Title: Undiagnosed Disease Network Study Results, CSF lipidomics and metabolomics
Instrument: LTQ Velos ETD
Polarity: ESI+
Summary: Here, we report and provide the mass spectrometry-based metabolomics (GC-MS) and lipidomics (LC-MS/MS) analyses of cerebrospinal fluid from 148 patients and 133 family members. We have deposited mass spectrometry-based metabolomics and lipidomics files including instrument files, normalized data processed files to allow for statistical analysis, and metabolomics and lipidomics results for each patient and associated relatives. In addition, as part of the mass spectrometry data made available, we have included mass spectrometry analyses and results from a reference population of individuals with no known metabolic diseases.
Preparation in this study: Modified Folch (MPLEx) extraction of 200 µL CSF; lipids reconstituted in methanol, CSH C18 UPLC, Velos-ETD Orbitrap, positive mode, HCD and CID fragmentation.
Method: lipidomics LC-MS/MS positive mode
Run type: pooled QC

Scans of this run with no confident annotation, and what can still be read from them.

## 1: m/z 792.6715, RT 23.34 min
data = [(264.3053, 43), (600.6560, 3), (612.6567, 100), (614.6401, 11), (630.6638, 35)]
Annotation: Likely the lipid HexCer 42:2;O2 (C48H91NO8, [M+H-H2O]+). This scan alone may not settle the call.

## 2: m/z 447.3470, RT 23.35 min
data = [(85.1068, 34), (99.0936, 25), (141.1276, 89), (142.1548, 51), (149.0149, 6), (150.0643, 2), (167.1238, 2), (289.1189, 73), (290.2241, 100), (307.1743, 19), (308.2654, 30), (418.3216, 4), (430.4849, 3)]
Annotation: Tentative composition C28H47O4+. Much of the strong signal is not assigned to this ion.

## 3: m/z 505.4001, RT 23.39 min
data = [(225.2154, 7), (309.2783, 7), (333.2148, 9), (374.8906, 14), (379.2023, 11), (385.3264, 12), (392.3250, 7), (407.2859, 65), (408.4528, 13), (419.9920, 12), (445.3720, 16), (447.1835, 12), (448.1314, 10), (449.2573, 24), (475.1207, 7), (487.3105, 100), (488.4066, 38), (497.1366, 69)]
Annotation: Tentative composition C30H53N2O4+. This scan alone may not settle the call. Much of the strong signal is not assigned to this ion.

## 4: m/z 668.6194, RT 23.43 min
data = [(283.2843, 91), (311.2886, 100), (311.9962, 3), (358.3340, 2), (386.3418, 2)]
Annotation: Tentative composition C41H82NO5+.

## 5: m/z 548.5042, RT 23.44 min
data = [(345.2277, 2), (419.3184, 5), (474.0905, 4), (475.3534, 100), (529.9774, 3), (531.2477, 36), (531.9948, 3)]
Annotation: The ion is C35H66NO3+. This scan alone may not settle the call. Much of the strong signal is not assigned to this ion.

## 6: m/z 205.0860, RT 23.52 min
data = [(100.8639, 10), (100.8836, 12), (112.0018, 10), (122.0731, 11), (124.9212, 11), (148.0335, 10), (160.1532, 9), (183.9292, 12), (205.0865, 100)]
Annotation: The ion is C12H13O3+. This scan alone may not settle the call.

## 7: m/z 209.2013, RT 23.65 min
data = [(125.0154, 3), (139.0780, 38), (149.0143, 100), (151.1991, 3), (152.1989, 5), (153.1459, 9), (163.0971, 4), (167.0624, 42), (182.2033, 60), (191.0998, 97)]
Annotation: The ion is C13H25N2+. This scan alone may not settle the call. Much of the strong signal is not assigned to this ion.

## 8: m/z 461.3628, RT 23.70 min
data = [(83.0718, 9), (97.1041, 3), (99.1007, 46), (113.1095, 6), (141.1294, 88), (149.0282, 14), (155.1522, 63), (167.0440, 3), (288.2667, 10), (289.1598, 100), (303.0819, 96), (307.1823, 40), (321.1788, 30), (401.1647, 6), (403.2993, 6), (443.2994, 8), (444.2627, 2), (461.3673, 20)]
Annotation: Tentative composition C29H49O4+. This scan alone may not settle the call. Much of the strong signal is not assigned to this ion.

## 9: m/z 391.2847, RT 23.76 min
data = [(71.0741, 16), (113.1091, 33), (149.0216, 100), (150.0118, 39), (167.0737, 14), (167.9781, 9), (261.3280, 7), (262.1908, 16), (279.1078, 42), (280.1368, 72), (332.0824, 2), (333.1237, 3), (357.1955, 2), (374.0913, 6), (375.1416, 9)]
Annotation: Tentative composition C24H39O4+. Much of the strong signal is not assigned to this ion.

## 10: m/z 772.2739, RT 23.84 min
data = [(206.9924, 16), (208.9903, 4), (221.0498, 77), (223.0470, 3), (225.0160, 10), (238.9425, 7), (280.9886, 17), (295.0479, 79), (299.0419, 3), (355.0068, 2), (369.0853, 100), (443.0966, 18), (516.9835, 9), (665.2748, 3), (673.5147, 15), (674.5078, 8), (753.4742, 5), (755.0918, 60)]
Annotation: Reads as siloxane background ion. This scan alone may not settle the call.

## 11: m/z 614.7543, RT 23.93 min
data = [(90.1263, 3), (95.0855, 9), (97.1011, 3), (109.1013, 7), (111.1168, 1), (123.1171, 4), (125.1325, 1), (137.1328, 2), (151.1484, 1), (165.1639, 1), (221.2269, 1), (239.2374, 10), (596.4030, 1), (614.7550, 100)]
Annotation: Low-mass fragments fit 165.1639 C12H21+, 151.1484 C11H19+, 137.1328 C10H17+, 125.1325 C9H17+, 123.1171 C9H15+, 111.1168 C8H15+, 109.1013 C8H13+, 97.1011 C7H13+, 95.0855 C7H11+. Formula: undetermined. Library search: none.

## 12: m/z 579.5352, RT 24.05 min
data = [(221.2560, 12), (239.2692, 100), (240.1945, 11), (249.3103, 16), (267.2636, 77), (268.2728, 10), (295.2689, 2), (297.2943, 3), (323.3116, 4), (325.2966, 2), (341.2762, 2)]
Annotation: The ion is C37H71O4+. This scan alone may not settle the call.

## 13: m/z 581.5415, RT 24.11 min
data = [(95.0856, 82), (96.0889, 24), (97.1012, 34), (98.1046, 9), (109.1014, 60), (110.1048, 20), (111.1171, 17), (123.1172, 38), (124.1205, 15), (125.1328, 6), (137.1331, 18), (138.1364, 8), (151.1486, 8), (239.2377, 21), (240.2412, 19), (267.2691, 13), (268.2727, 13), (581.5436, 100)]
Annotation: Tentative composition C37H71O4+. What was isolated is the M+2 isotope of that ion.

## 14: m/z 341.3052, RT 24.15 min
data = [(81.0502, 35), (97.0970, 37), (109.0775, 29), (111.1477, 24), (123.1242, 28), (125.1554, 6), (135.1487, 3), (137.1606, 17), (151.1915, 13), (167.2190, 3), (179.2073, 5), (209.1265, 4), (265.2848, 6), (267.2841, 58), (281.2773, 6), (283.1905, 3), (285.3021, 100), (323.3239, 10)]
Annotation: The ion is C21H41O3+. This scan alone may not settle the call.

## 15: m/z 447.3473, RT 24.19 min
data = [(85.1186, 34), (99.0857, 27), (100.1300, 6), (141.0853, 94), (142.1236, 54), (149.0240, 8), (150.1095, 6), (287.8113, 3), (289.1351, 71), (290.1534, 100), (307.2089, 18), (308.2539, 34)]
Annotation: Tentative composition C28H47O4+. Much of the strong signal is not assigned to this ion.

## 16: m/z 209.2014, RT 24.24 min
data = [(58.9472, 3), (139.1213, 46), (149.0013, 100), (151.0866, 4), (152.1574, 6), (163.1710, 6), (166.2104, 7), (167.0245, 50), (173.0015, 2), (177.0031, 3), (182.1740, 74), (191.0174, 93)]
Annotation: The ion is C13H25N2+. This scan alone may not settle the call. Much of the strong signal is not assigned to this ion.

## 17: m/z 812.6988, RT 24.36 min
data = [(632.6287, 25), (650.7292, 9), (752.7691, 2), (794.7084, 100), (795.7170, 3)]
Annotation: Tentative composition C48H94NO8+. This scan alone may not settle the call. Much of the strong signal is not assigned to this ion.

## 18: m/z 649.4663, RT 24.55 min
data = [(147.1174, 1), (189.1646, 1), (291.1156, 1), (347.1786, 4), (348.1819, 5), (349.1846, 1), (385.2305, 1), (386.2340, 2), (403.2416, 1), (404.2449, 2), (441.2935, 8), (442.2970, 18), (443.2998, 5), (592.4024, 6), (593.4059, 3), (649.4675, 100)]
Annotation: Tentative composition C42H64O3P+. What was isolated is the M+2 isotope of that ion.

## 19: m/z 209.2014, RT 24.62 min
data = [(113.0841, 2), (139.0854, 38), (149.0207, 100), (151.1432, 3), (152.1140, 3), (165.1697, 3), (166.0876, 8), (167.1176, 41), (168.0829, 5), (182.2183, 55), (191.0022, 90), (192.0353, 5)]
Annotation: The ion is C13H25N2+. This scan alone may not settle the call. Much of the strong signal is not assigned to this ion.

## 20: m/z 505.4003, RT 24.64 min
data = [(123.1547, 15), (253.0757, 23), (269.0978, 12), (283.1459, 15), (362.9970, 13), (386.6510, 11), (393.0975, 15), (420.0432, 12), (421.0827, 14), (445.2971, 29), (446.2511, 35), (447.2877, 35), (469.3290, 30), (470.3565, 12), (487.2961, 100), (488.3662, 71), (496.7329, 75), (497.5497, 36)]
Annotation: Tentative composition C30H53N2O4+.

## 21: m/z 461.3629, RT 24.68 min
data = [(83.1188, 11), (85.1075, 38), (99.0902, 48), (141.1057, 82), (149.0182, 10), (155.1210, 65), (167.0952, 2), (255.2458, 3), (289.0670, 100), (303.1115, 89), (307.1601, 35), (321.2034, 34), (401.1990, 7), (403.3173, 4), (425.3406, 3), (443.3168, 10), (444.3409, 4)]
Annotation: The ion is C29H49O4+. This scan alone may not settle the call. Much of the strong signal is not assigned to this ion.

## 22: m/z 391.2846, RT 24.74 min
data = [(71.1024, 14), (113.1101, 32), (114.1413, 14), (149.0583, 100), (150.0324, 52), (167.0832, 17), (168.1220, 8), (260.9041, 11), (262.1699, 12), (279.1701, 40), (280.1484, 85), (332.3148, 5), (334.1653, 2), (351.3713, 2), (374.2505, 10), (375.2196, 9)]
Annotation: Tentative composition C24H39O4+. This scan alone may not settle the call. Much of the strong signal is not assigned to this ion.

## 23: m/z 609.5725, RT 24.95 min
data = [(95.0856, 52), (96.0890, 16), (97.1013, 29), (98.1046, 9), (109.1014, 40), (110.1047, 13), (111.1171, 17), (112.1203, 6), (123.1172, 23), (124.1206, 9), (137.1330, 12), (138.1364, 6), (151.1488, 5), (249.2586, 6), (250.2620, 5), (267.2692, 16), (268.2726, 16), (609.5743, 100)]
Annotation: Tentative composition C39H75O4+. What was isolated is the M+2 isotope of that ion.

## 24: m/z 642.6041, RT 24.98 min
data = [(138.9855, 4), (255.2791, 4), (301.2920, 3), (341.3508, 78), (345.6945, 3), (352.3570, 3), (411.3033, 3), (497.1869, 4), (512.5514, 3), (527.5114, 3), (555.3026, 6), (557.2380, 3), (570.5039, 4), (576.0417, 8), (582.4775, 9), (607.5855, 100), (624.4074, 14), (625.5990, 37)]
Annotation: Tentative composition C39H80NO5+.

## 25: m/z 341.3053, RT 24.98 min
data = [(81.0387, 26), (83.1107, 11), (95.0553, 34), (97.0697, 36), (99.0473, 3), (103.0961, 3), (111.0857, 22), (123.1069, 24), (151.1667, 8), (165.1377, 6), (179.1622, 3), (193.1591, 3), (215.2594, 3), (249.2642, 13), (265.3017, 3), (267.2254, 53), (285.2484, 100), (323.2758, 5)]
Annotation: Tentative composition C21H41O3+. This scan alone may not settle the call.
